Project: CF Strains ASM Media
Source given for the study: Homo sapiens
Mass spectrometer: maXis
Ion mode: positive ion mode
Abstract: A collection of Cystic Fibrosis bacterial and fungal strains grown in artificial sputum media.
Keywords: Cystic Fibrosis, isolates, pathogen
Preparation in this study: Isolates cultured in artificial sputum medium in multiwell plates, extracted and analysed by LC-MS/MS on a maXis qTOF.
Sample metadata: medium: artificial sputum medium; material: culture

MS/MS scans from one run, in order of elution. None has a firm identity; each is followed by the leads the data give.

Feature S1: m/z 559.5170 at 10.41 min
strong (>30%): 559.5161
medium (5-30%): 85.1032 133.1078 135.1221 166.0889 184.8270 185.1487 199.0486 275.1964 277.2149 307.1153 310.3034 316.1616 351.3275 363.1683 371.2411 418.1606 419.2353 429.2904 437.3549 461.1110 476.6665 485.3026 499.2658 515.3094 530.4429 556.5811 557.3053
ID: Ion formula probably C34H68N2NaO2+. This ion alone may not settle the call.

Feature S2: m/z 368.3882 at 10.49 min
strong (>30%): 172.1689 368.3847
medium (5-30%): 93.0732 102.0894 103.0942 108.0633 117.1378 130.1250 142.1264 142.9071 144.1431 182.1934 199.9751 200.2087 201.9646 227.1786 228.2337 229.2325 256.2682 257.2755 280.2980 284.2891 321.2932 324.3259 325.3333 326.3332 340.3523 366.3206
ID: Small ions: 117.1378 C6H17N2+. No formula scored well. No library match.

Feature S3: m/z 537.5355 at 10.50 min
strong (>30%): 282.2798 [C18H36NO+]
medium (5-30%): 281.2950 [C18H37N2+] 283.2825 299.3068 [C18H39N2O+]
weak (<5%): 284.2943 [C18H38NO+]
ID: [M+H]+ of C34H68N2O2; a weak lead is N-[2-(hexadecanoylamino)ethyl]hexadecanamide, CCCCCCCCCCCCCCCC(=O)NCCNC(=O)CCCCCCCCCCCCCCC or something close to it. Class: Fatty Acyls. (p = 0.67).
Ranked candidates for C34H68N2O2 [M+H]+: N-[2-(hexadecanoylamino)ethyl]hexadecanamide, CCCCCCCCCCCCCCCC(=O)NCCNC(=O)CCCCCCCCCCCCCCC, p=0.67; other, p=0.33

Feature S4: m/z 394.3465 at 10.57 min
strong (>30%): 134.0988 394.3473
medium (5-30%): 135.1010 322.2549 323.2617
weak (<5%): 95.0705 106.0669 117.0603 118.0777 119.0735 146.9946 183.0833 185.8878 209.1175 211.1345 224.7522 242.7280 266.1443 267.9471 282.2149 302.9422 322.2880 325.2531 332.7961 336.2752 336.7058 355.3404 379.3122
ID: Composition C28H44N+; not identified further. This scan alone may not settle the call.

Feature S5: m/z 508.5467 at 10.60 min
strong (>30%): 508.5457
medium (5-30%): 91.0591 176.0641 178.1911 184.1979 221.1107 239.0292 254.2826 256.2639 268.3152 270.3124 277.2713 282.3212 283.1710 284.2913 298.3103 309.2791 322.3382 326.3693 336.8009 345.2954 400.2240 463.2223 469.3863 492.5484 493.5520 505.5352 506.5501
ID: Ion formula probably C34H70NO+. This scan alone may not settle the call.

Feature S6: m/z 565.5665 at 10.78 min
strong (>30%): 282.2799 [C18H36NO+] 283.2827 310.3120 [C20H40NO+]
medium (5-30%): 183.1309 236.2342 264.2720 268.8176 281.2975 [C18H37N2+] 284.2957 [C18H38NO+] 299.3055 [C18H39N2O+] 300.3056 309.3258 [C20H41N2+] 311.3165 312.3218 327.3380 [C20H43N2O+] 328.3409 405.2898 417.2258 425.4106 [C26H53N2O2+ (loss of C10H20)] 450.4419 516.3403 520.5632 520.5950 563.3633 565.5657 [precursor]
weak (<5%): 53.9446 280.3078 562.5226
ID: Ion formula probably C36H73N2O2+. (p = 0.59).
Ranked candidates for C36H72N2O2 [M+H]+: N-[2-(hexadecanoylamino)ethyl]octadecanamide, CCCCCCCCCCCCCCCCCC(=O)NCCNC(=O)CCCCCCCCCCCCCCC, p=0.19; N-[4-(hexadecanoylamino)butyl]hexadecanamide, CCCCCCCCCCCCCCCC(=O)NCCCCNC(=O)CCCCCCCCCCCCCCC, p=0.16; other, p=0.65

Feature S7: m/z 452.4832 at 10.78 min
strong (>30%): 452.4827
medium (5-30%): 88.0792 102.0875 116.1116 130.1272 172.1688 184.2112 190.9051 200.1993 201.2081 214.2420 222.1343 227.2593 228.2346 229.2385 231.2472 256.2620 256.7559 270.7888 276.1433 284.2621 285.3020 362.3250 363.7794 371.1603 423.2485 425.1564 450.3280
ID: Ion formula probably C30H62NO+.

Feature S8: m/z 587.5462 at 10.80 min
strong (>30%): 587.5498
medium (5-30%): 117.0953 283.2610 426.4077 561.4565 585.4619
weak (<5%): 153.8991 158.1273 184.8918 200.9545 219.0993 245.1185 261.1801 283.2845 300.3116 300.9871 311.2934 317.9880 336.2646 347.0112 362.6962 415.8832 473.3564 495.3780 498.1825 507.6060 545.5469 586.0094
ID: Ion formula probably C36H72N2NaO2+. This ion alone may not settle the call.

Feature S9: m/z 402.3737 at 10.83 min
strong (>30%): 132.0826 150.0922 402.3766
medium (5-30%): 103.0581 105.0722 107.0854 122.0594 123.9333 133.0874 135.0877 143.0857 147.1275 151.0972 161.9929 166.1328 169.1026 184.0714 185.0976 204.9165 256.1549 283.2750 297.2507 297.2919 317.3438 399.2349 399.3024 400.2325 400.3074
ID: Ion formula probably C27H48NO+. This scan alone may not settle the call.

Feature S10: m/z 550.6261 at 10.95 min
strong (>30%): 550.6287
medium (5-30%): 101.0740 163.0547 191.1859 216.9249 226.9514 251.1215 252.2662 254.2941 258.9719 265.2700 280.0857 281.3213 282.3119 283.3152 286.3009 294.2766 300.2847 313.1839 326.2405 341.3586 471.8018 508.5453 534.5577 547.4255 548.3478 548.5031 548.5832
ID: Ion formula probably C38H80N+. This scan alone may not settle the call.

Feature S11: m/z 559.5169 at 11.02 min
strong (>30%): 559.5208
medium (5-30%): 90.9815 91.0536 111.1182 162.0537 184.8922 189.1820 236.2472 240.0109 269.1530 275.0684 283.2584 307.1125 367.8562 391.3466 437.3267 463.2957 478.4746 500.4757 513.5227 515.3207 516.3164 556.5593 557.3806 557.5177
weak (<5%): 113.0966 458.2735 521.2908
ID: Ion formula probably C34H68N2NaO2+. This ion alone may not settle the call.

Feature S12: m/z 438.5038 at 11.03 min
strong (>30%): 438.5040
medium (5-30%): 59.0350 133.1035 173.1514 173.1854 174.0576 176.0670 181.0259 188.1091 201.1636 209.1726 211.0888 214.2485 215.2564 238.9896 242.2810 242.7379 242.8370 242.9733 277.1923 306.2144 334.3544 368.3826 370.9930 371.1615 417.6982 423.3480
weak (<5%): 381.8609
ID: Ion formula probably C30H64N+. Some main peaks are unassigned, so the spectrum may be mixed.

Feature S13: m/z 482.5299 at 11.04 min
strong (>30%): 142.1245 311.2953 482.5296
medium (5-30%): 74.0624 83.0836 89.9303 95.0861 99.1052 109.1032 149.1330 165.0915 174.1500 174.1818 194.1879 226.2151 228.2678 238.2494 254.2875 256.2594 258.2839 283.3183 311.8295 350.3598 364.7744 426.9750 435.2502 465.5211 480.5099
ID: Small ions: 174.1500 C9H20NO2+, 149.1330 C11H17+, 95.0861 C7H11+. No formula scored well. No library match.

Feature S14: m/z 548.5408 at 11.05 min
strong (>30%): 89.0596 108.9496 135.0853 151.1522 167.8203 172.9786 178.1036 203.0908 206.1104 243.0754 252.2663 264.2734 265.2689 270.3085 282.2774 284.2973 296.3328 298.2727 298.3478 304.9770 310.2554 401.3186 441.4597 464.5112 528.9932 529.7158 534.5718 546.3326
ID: Ion formula probably C36H70NO2+. Some main peaks are unassigned, so the spectrum may be mixed.

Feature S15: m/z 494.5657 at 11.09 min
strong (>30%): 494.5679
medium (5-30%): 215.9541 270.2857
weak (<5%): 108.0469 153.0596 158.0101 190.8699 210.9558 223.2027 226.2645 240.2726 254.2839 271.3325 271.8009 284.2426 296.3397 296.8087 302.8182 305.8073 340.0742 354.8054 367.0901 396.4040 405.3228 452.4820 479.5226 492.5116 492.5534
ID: Ion formula probably C34H72N+.

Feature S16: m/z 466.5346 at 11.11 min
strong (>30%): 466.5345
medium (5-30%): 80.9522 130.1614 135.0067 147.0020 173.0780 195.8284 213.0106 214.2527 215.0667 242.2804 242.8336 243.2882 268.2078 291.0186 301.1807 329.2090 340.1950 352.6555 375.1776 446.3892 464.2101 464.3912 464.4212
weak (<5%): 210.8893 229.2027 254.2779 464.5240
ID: Ion formula probably C32H68N+.

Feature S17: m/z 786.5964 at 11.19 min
strong (>30%): 184.0751 [C12H10NO+]
medium (5-30%): 124.0901 125.9214 145.0896 146.9867 150.0956 185.0752 206.1357 218.9227 244.1701 [C16H22NO+] 258.1529 264.1244 [C14H18NO4+] 287.1820 [C22H23+] 431.2525 439.2314 524.3803 583.3415 599.5009 676.4569 689.6442 723.4974 725.5428 [C42H78O7P+ (loss of C2H7NO)] 728.4961 782.5460 783.6539 784.5746 784.6202 786.6018 [precursor]
ID: Ion formula probably C44H85NO8P+. (p = 0.57)

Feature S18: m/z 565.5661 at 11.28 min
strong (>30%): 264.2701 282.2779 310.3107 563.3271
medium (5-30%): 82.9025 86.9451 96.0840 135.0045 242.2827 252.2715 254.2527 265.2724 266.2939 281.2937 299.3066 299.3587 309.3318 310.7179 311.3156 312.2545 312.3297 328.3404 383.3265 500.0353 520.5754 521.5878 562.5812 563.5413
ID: Ion formula probably C36H73N2O2+.

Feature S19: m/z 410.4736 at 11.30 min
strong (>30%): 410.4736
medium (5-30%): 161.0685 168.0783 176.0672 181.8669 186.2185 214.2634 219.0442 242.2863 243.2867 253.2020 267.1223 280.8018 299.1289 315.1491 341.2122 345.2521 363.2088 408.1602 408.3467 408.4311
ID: Ion formula probably C28H60N+. This scan alone may not settle the call.
